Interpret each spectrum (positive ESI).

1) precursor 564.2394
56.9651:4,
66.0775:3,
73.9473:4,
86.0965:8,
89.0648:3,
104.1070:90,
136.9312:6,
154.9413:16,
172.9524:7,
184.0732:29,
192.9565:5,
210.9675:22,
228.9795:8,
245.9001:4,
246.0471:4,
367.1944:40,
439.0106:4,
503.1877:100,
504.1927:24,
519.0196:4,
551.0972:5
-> By mass alone: 104.1070 C5H14NO+, 86.0965 C5H12N+. No confident formula. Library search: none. tR 360 s.

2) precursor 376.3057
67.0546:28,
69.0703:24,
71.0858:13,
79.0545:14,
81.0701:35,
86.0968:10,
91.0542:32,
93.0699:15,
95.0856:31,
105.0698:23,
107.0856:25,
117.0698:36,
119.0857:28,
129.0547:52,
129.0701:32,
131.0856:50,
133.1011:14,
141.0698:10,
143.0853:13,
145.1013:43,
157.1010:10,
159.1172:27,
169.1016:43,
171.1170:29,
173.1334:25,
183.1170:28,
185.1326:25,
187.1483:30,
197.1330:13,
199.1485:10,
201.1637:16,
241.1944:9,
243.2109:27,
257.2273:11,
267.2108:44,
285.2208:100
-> Ion formula probably C20H42NO5+. Another ion of the same compound would help confirm this. Confidence 0.68. tR 348 s.
Peak assignments: m/z 67.0546 C5H7+; m/z 69.0703 C5H9+; m/z 71.0858 C5H11+; m/z 79.0545 C6H7+; m/z 81.0701 C6H9+; m/z 86.0968 C5H12N+; m/z 91.0542 C7H7+; m/z 93.0699 C7H9+; m/z 95.0856 C7H11+; m/z 105.0698 C8H9+; m/z 107.0856 C8H11+; m/z 117.0698 C9H9+; m/z 119.0857 C9H11+; m/z 129.0547 C6H9O3+; m/z 129.0701 C10H9+; m/z 131.0856 C10H11+; m/z 133.1011 C10H13+; m/z 141.0698 C11H9+; m/z 143.0853 C11H11+; m/z 145.1013 C11H13+; m/z 157.1010 C12H13+; m/z 159.1172 C12H15+; m/z 169.1016 C13H13+; m/z 171.1170 C13H15+; m/z 173.1334 C13H17+; m/z 183.1170 C14H15+; m/z 185.1326 C14H17+; m/z 187.1483 C14H19+; m/z 197.1330 C15H17+; m/z 199.1485 C15H19+; m/z 201.1637 C15H21+; m/z 243.2109 C18H27+; m/z 257.2273 C19H29+

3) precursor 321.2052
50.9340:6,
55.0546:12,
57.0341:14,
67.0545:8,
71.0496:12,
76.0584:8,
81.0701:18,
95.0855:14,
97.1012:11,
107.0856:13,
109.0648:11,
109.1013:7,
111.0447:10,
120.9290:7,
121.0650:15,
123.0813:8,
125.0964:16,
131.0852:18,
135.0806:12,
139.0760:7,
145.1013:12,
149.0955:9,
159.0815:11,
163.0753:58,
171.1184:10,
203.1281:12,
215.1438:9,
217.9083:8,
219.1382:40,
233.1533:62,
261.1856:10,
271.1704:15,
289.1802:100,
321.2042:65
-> Precursor loses CH4O to 289.1802. Tentative formulas, best first: C19H29O4+, score 0.65. Top candidate: [M+H]+ of C19H28O4. Under C19H29O4+: peaks explained: 289.1802 C18H25O3+, 271.1704 C18H23O2+, 261.1856 C17H25O2+, 233.1533 C15H21O2+, 219.1382 C14H19O2+, 215.1438 C15H19O+, 203.1281 C10H19O4+, 163.0753 C10H11O2+, 159.0815 C11H11O+, 149.0955 C10H13O+, 145.1013 C11H13+, 139.0760 C8H11O2+, 135.0806 C9H11O+, 131.0852 C10H11+, 125.0964 C8H13O+, 123.0813 C8H11O+, 121.0650 C8H9O+, 111.0447 C6H7O2+, 109.1013 C8H13+, 109.0648 C7H9O+, 107.0856 C8H11+, 97.1012 C7H13+, 95.0855 C7H11+, 81.0701 C6H9+, 71.0496 C4H7O+, 67.0545 C5H7+, 57.0341 C3H5O+, 55.0546 C4H7+. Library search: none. tR 347 s.

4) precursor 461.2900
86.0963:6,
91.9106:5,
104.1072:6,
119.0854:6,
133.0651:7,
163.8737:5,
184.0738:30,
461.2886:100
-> By mass alone: 119.0854 C9H11+, 104.1072 C5H14NO+, 86.0963 C5H12N+. No confident formula. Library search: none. tR 355 s.

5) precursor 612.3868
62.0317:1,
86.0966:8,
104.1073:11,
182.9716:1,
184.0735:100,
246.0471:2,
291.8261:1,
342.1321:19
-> Tentative formulas, best first: C29H59NO10P+, score 0.60; C34H55NNaO7+, score 0.11. Top candidate: [M+H]+ of C29H58NO10P. Under C29H59NO10P+: assigned ions: 342.1321 C12H25NO8P+, 184.0735 C5H15NO4P+, 104.1073 C5H14NO+, 86.0966 C5H12N+. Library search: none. tR 358 s.

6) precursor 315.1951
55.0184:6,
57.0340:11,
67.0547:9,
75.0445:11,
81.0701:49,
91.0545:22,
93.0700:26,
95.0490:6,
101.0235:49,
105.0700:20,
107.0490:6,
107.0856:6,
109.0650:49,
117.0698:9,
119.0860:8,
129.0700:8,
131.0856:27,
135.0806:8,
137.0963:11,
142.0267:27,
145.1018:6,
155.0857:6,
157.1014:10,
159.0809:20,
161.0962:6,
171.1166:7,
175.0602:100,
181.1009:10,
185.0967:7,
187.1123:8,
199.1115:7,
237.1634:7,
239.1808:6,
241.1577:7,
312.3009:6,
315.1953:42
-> The ion is C20H27O3+. Confidence 0.99. tR 349 s.
Peak assignments: m/z 55.0184 C3H3O+; m/z 57.0340 C3H5O+; m/z 67.0547 C5H7+; m/z 75.0445 C3H7O2+; m/z 81.0701 C6H9+; m/z 91.0545 C7H7+; m/z 93.0700 C7H9+; m/z 95.0490 C6H7O+; m/z 101.0235 C4H5O3+; m/z 105.0700 C8H9+; m/z 107.0490 C7H7O+; m/z 107.0856 C8H11+; m/z 109.0650 C7H9O+; m/z 117.0698 C9H9+; m/z 119.0860 C9H11+; m/z 129.0700 C10H9+; m/z 131.0856 C10H11+; m/z 135.0806 C9H11O+; m/z 137.0963 C9H13O+; m/z 145.1018 C11H13+; m/z 155.0857 C12H11+; m/z 157.1014 C12H13+; m/z 159.0809 C11H11O+; m/z 161.0962 C11H13O+; m/z 171.1166 C13H15+; m/z 181.1009 C14H13+; m/z 185.0967 C13H13O+; m/z 187.1123 C13H15O+; m/z 199.1115 C14H15O+; m/z 237.1634 C18H21+ (C2H6O3 lost); m/z 315.1953 C20H27O3+ precursor

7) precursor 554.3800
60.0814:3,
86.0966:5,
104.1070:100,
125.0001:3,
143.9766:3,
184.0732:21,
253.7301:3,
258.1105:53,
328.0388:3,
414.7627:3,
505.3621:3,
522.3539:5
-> Tentatively the lipid LPC 19:0;O (C27H56NO8P, [M+H]+). Confidence 0.75. tR 357 s.
Peak assignments: m/z 86.0966 C5H12N+; m/z 104.1070 C5H14NO+; m/z 184.0732 C5H15NO4P+; m/z 258.1105 C8H21NO6P+; m/z 522.3539 C26H53NO7P+ (CH4O lost)

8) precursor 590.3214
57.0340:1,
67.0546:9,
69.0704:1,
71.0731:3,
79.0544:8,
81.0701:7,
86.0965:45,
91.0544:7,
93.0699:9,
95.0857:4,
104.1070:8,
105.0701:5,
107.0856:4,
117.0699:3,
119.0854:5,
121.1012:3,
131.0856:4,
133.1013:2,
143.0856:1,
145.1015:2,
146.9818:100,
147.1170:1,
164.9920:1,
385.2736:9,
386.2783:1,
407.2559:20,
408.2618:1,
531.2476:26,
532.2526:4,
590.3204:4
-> Tentatively the lipid LPC 22:6 (C30H50NO7P, [M+Na]+). Confidence 0.60. tR 358 s.
Peak assignments: m/z 67.0546 C5H7+; m/z 79.0544 C6H7+; m/z 81.0701 C6H9+; m/z 86.0965 C5H12N+; m/z 91.0544 C7H7+; m/z 93.0699 C7H9+; m/z 104.1070 C5H14NO+; m/z 105.0701 C8H9+; m/z 119.0854 C9H11+; m/z 146.9818 C2H5NaO4P+; m/z 385.2736 C25H37O3+; m/z 531.2476 C27H41NaO7P+ (C3H9N lost); m/z 590.3204 C30H50NNaO7P+ precursor

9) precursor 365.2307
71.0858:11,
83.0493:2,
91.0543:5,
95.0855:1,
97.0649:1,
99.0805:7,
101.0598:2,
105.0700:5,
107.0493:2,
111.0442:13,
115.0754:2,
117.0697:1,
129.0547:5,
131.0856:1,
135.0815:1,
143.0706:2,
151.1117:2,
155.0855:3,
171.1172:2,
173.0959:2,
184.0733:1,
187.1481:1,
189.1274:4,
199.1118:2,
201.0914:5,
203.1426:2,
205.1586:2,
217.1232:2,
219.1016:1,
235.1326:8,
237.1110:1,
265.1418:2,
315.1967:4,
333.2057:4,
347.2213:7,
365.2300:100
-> Precursor loses H2O to 347.2213, CH4O to 333.2057. By mass alone: 171.1172 C13H15+, 155.0855 C12H11+, 151.1117 C10H15O+, 143.0706 C7H11O3+, 131.0856 C10H11+, 129.0547 C6H9O3+, 117.0697 C9H9+, 115.0754 C6H11O2+, 111.0442 C6H7O2+, 107.0493 C7H7O+, 105.0700 C8H9+, 101.0598 C5H9O2+, 99.0805 C6H11O+, 97.0649 C6H9O+, 95.0855 C7H11+, 91.0543 C7H7+, 83.0493 C5H7O+, 71.0858 C5H11+. No confident formula. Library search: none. tR 351 s.

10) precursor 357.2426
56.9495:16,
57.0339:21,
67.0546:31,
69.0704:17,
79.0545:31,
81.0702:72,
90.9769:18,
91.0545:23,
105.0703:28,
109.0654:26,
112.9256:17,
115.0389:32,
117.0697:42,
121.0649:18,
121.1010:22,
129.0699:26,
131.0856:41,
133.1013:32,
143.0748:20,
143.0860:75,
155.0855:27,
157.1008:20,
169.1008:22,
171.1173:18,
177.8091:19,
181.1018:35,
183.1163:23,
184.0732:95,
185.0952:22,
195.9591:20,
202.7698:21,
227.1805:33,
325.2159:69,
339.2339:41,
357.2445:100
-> Precursor loses CH4O to 325.2159. By mass alone: 171.1173 C13H15+, 169.1008 C13H13+, 157.1008 C12H13+, 155.0855 C12H11+, 143.0860 C11H11+, 133.1013 C10H13+, 131.0856 C10H11+, 129.0699 C10H9+, 121.1010 C9H13+, 121.0649 C8H9O+, 117.0697 C9H9+, 115.0389 C5H7O3+, 109.0654 C7H9O+, 105.0703 C8H9+, 91.0545 C7H7+, 81.0702 C6H9+, 79.0545 C6H7+, 69.0704 C5H9+, 67.0546 C5H7+, 57.0339 C3H5O+. No confident formula. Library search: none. tR 350 s.

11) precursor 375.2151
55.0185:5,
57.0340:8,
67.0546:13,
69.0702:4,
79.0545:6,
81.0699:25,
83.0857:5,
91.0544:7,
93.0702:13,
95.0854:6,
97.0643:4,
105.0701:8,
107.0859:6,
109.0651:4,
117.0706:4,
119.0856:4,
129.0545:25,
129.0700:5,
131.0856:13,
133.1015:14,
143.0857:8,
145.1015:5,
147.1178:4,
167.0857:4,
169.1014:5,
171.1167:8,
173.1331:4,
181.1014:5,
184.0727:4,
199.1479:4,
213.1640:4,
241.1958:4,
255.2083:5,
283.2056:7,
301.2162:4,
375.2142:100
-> Ion C20H32NaO5+, likely [M+Na]+ of C20H32O5; structure open. A better scan would help confirm this. Confidence 0.81. tR 347 s.
Peak assignments: m/z 55.0185 C3H3O+; m/z 57.0340 C3H5O+; m/z 67.0546 C5H7+; m/z 69.0702 C5H9+; m/z 79.0545 C6H7+; m/z 81.0699 C6H9+; m/z 83.0857 C6H11+; m/z 91.0544 C7H7+; m/z 93.0702 C7H9+; m/z 95.0854 C7H11+; m/z 97.0643 C6H9O+; m/z 105.0701 C8H9+; m/z 107.0859 C8H11+; m/z 109.0651 C7H9O+; m/z 117.0706 C9H9+; m/z 119.0856 C9H11+; m/z 129.0545 C6H9O3+; m/z 129.0700 C10H9+; m/z 131.0856 C10H11+; m/z 133.1015 C10H13+; m/z 143.0857 C11H11+; m/z 145.1015 C11H13+; m/z 147.1178 C11H15+; m/z 167.0857 C13H11+; m/z 169.1014 C13H13+; m/z 171.1167 C13H15+; m/z 173.1331 C13H17+; m/z 181.1014 C14H13+; m/z 184.0727 C9H12O4+•; m/z 199.1479 C15H19+; m/z 213.1640 C16H21+; m/z 241.1958 C18H25+; m/z 283.2056 C20H27O+ (H5NaO4 lost); m/z 301.2162 C20H29O2+ (H3NaO3 lost); m/z 375.2142 C20H32NaO5+ precursor
Chance of each structure for C20H32O5 [M+Na]+: Thromboxane A2, CCCCCC(O)C=CC1OC2CC(O2)C1CC=CCCCC(=O)O 0.49; something else 0.51

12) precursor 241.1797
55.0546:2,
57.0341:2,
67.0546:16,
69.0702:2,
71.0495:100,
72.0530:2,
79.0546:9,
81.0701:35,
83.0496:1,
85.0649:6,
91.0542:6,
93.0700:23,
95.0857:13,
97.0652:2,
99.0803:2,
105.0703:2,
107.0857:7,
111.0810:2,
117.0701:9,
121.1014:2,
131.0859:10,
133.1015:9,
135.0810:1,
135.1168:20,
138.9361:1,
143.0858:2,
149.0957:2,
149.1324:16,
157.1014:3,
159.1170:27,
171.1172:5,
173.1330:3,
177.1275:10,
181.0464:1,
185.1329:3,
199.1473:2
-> Ion C14H25O3+, likely [M+H]+ of C14H24O3; structure open. Confidence 0.86. tR 347 s.
Peak assignments: m/z 67.0546 C5H7+; m/z 71.0495 C4H7O+; m/z 79.0546 C6H7+; m/z 81.0701 C6H9+; m/z 85.0649 C5H9O+; m/z 91.0542 C7H7+; m/z 93.0700 C7H9+; m/z 95.0857 C7H11+; m/z 107.0857 C8H11+; m/z 117.0701 C9H9+; m/z 131.0859 C10H11+; m/z 135.1168 C10H15+; m/z 149.1324 C11H17+ (C3H8O3 lost); m/z 159.1170 C12H15+ (C2H10O3 lost); m/z 171.1172 C13H15+ (CH10O3 lost); m/z 177.1275 C12H17O+ (C2H8O2 lost)
Chance of each structure for C14H24O3 [M+H]+: methyl 12-methoxydodeca-9,11-dienoate, COC=CC=CCCCCCCCC(=O)OC 0.21; something else 0.79

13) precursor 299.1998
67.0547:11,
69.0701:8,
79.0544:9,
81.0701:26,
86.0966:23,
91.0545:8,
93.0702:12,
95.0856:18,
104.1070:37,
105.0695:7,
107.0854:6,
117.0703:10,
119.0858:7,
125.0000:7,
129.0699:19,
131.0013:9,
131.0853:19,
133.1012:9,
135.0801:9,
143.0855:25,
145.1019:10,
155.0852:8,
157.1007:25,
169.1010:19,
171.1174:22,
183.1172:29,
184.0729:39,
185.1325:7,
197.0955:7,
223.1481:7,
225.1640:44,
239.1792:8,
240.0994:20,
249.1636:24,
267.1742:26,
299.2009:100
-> Precursor loses CH4O to 267.1742, C2H4O2 to 239.1792. By mass alone: 171.1174 C13H15+, 169.1010 C13H13+, 157.1007 C12H13+, 155.0852 C12H11+, 143.0855 C11H11+, 135.0801 C9H11O+, 133.1012 C10H13+, 131.0853 C10H11+, 129.0699 C10H9+, 119.0858 C9H11+, 117.0703 C9H9+, 107.0854 C8H11+, 105.0695 C8H9+, 104.1070 C5H14NO+, 95.0856 C7H11+, 93.0702 C7H9+, 91.0545 C7H7+, 86.0966 C5H12N+, 81.0701 C6H9+, 79.0544 C6H7+, 69.0701 C5H9+, 67.0547 C5H7+. No confident formula. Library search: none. tR 360 s.

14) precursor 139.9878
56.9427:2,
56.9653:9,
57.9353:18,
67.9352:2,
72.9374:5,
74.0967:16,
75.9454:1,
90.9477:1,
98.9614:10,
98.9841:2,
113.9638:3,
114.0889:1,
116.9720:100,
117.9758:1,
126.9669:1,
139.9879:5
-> Likely inorganic or metal-containing ion. Confidence 0.80. tR 359 s.

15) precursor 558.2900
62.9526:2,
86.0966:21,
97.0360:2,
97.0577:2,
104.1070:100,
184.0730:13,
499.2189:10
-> By mass alone: 104.1070 C5H14NO+, 86.0966 C5H12N+. Tentative formulas, best first: C27H44NO11+, score 0.56. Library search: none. tR 362 s.

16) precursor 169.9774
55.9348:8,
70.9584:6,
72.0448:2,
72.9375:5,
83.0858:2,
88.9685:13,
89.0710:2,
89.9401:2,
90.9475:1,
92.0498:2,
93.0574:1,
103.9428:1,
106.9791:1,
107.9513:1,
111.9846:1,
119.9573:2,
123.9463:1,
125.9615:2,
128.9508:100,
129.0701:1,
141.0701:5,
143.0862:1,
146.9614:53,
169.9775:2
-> Likely inorganic or metal-containing ion. Confidence 0.80. tR 350 s.

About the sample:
Organism or sample type: Mus musculus
Instrument: Q Exactive
Preparation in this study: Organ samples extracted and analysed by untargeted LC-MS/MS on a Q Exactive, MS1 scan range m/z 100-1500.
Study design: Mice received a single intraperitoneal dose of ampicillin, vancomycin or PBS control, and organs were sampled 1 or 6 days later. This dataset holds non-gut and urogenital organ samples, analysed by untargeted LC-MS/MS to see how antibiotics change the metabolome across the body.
Sex: female
Material: heart
Project: ABX 3D Mouse Plates 22-28
Keywords: 3DMouse
